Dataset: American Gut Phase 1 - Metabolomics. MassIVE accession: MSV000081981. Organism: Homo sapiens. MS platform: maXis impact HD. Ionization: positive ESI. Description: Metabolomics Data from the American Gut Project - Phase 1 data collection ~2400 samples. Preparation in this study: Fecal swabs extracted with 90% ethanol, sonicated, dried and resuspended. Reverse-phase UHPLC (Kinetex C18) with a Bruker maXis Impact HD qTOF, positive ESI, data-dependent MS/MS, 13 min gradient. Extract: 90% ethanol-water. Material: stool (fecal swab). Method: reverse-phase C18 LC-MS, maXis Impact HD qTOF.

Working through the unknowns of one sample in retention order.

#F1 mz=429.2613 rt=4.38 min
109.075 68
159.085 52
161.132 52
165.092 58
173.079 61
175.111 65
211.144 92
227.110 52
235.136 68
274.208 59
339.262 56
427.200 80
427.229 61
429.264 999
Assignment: Tentative composition C24H38NaO5+. A better scan would help confirm this.

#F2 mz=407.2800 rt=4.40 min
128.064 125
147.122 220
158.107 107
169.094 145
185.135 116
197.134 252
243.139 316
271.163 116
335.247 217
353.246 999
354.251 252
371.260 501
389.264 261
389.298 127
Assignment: The ion is C24H39O5+.

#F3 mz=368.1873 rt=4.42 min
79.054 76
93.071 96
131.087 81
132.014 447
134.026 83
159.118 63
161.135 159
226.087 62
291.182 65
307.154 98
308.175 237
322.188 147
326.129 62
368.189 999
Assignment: Tentative composition C19H30NO4S+. A better scan would help confirm this.

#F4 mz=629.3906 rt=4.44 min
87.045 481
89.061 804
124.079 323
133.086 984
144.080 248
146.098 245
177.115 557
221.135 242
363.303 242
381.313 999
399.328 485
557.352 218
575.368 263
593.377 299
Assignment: The ion is C33H57O11+. A better scan would help confirm this.

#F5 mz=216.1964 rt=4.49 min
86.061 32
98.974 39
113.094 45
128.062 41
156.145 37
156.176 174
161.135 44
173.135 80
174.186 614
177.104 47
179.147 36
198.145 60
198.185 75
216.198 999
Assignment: Neutral losses: H2O to 198.185, C2H2O to 174.186, C2H4O2 to 156.176. Ranked ion formulas (unconfirmed): C12H26NO2+, score 0.70. Under C12H26NO2+: assigned ions: 198.185 C12H24NO+, 174.186 C10H24NO+, 156.176 C10H22N+, 86.061 C4H8NO+.

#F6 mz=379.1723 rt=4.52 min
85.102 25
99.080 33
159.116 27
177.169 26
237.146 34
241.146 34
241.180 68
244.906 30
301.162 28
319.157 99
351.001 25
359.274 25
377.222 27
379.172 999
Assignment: Low-mass fragments fit 85.102 C6H13+.

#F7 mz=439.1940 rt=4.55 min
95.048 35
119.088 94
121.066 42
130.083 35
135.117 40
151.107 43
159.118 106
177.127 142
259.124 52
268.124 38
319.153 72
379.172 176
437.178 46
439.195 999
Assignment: Low-mass fragments fit 159.118 C12H15+, 135.117 C10H15+, 121.066 C8H9O+.

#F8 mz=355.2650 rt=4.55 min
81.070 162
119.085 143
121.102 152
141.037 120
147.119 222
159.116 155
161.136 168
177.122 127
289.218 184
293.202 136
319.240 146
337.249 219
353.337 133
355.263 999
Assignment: Tentative composition C24H35O2+. A better scan would help confirm this.

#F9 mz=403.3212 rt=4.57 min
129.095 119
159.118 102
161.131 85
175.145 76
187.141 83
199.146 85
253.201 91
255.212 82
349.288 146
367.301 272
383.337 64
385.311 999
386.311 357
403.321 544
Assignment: Ion C26H43O3+, likely [M+H]+ of C26H42O3; structure open. Confidence 0.80.
Assigned peaks: 159.118 C12H15+; 255.212 C19H27+ (C7H16O3 lost); 367.301 C26H39O+ (2 H2O lost); 385.311 C26H41O2+ (H2O lost); 403.321 precursor
Structure candidates for C26H42O3 [M+H]+, most likely first: CC(CCCC(C)(C)O)C1CCC2C(=CC=C3CC(O)CCC3=O)CCCC21C 0.14; CC(CCCC(C)(C)O)C1CCC2C(C=CC3=CC(O)CC(O)C3)=CCCC21C 0.13; none of these 0.73

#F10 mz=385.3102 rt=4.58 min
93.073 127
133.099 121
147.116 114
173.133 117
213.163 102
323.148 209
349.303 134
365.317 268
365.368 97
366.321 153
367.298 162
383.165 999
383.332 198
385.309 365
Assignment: Tentative composition C26H41O2+. Much of the strong signal is not assigned to this ion.

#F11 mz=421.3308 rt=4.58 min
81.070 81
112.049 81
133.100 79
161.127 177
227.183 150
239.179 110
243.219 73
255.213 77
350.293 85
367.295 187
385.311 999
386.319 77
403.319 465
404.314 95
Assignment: Ion C26H45O4+, likely [M+H]+ of C26H44O4; structure open.

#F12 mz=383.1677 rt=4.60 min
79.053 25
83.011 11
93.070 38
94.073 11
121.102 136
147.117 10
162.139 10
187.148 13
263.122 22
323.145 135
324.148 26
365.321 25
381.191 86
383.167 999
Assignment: Tentative composition C17H28NaO8+. A better scan would help confirm this.

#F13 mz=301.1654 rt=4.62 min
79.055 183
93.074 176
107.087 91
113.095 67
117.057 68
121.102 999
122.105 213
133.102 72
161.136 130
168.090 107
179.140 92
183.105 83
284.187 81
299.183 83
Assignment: The ion is C15H25O6+. A better scan would help confirm this. Confidence 0.92.
Assigned peaks: 79.055 C6H7+; 107.087 C8H11+ (C7H14O6 lost); 121.102 C9H13+ (C6H12O6 lost)

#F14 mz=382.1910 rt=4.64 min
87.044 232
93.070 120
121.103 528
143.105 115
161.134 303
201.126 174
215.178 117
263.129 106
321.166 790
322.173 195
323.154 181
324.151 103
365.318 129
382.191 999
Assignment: Low-mass fragments fit 93.070 C7H9+, 87.044 C4H7O2+.

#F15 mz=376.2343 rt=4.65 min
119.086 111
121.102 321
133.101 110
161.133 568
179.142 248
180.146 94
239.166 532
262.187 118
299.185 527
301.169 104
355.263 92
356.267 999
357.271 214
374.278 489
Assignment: Tentative composition C18H34NO7+.

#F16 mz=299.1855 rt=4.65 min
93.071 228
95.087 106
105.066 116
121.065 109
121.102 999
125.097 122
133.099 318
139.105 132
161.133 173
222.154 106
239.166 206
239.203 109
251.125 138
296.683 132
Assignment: [M+H]+ of C16H26O5; best candidate, uncertain: Artemether, COC1OC2OC3(C)CCC4C(C)CCC(C1C)C24OO3. Likely class: Prenol lipids. Confidence 0.58.
Assigned peaks: 95.087 C7H11+; 121.065 C8H9O+ (C8H18O4 lost); 121.102 C9H13+ (C7H14O5 lost); 125.097 C8H13O+ (C8H14O4 lost); 161.133 C12H17+ (C4H10O5 lost); 239.166 C14H23O3+ (C2H4O2 lost)
Structure candidates for C16H26O5 [M+H]+, most likely first: Artemether, COC1OC2OC3(C)CCC4C(C)CCC(C1C)C24OO3 0.58; COC1OC(OC(C)=O)C23OCCC2C(C)CCC3C1C 0.10; none of these 0.32

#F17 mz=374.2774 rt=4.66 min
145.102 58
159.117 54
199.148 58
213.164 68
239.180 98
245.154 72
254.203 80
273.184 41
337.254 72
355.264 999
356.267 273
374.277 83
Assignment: The ion is C24H37O3+. What was isolated is the M+1 isotope of that ion. Confidence 0.94.

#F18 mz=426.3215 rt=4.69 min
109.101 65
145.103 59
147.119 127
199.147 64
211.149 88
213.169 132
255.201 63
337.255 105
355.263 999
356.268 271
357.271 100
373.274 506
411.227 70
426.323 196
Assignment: Likely cholic acid, CC(CCC(=O)O)C1CCC2C3C(O)CC4CC(O)CCC4(C)C3CC(O)C12C or a close isomer (C24H40O5, [M+NH4]+). Likely class: Steroids and steroid derivatives. A better scan would help confirm this. Confidence 0.71.
Assigned peaks: 109.101 C8H13+; 211.149 C16H19+; 355.263 C24H35O2+ (H9NO3 lost); 373.274 C24H37O3+ (2 H2O + NH3 lost); 426.323 precursor
Structure candidates for C24H40O5 [M+NH4]+, most likely first: cholic acid, CC(CCC(=O)O)C1CCC2C3C(O)CC4CC(O)CCC4(C)C3CC(O)C12C 0.09; 1,3,12-Trihydroxycholan-24-oic acid, CC(CCC(=O)O)C1CCC2C3CCC4CC(O)CC(O)C4(C)C3CC(O)C12C 0.08; 1beta,3alpha,7alpha-Trihydroxy-5beta-cholan-24-oic Acid, CC(CCC(=O)O)C1CCC2C3C(O)CC4CC(O)CC(O)C4(C)C3CCC12C 0.06; avicholic acid, CC(CCC(=O)O)C1C(O)CC2C3C(O)CC4CC(O)CCC4(C)C3CCC21C 0.03; none of these 0.74

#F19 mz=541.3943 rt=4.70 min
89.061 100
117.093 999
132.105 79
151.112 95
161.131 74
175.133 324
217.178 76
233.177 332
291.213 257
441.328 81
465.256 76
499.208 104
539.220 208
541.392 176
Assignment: The ion is C27H57O10+. Much of the strong signal is not assigned to this ion.

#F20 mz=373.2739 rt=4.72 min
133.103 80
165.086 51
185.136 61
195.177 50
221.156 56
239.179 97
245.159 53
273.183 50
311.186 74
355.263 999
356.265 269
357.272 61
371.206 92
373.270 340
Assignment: Ion C24H37O3+, likely [M+H]+ of C24H36O3; structure open. Likely class: Steroids and steroid derivatives. Confidence 0.77.
Assigned peaks: 239.179 C18H23+ (C6H14O3 lost); 355.263 C24H35O2+ (H2O lost)

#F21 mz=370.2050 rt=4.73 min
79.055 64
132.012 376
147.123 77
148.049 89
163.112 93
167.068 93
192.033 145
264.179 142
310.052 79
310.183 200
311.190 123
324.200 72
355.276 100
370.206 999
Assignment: Tentative composition C19H32NO4S+.

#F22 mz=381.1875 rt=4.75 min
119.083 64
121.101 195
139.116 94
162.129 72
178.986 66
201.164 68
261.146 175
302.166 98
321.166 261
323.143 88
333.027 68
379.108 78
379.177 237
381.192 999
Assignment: Neutral losses: C2H4O2 to 321.166.

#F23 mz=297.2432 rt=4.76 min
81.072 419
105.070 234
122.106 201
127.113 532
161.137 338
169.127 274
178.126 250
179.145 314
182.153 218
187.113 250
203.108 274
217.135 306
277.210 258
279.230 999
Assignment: The ion is C18H33O3+. A better scan would help confirm this. Much of the strong signal is not assigned to this ion.

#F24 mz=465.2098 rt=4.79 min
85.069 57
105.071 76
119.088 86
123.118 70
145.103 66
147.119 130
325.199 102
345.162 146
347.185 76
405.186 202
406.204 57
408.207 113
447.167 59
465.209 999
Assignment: Unassigned.

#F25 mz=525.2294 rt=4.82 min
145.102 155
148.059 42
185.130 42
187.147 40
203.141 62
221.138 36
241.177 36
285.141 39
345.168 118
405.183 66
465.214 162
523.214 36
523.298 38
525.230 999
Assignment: Tentative composition C24H38NaO11+. A better scan would help confirm this. Confidence 0.81.
Assigned peaks: 145.102 C11H13+; 203.141 C12H20NaO+; 345.168 C18H26NaO5+ (C6H12O6 lost); 465.214 C24H33O9+ (H5NaO2 lost); 525.230 precursor

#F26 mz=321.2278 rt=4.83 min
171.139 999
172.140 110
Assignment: [M+H]+ of C16H32O6, probably 2-[2-[2-(2-hydroxyethoxy)ethoxy]ethoxy]ethyl octanoate, CCCCCCCC(=O)OCCOCCOCCOCCO. Likely class: Fatty Acyls. Confidence 0.81.
Assigned peaks: 171.139 C10H19O2+ (C6H14O4 lost)
Structure candidates for C16H32O6 [M+H]+, most likely first: 2-[2-[2-(2-hydroxyethoxy)ethoxy]ethoxy]ethyl octanoate, CCCCCCCC(=O)OCCOCCOCCOCCO 0.81; none of these 0.19

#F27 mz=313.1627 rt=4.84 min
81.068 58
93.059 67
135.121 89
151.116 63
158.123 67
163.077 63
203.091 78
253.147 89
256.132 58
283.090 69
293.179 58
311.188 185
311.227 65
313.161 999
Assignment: Tentative composition C14H26NaO6+. Another ion of the same compound would help confirm this.

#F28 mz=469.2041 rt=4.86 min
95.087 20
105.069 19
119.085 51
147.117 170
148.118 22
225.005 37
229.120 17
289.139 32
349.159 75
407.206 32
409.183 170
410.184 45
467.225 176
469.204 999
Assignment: Tentative composition C21H34NaO10+. A better scan would help confirm this. Confidence 0.81.
Assigned peaks: 105.069 C8H9+; 119.085 C9H11+; 147.117 C11H15+; 225.005 C9H5O7+; 229.120 C13H18NaO2+; 407.206 C20H32NaO7+ (CH2O3 lost); 409.183 C19H30NaO8+ (C2H4O2 lost); 469.204 precursor

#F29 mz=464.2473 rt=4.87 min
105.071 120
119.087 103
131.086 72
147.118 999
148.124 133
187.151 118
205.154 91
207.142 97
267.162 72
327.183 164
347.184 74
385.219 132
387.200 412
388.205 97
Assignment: Ion C21H38NO10+, likely [M+NH4]+ of C21H34O10; structure open. A better scan would help confirm this. Confidence 0.83.
Assigned peaks: 105.071 C8H9+; 119.087 C9H11+; 131.086 C10H11+; 147.118 C11H15+; 327.183 C20H25NO3+•
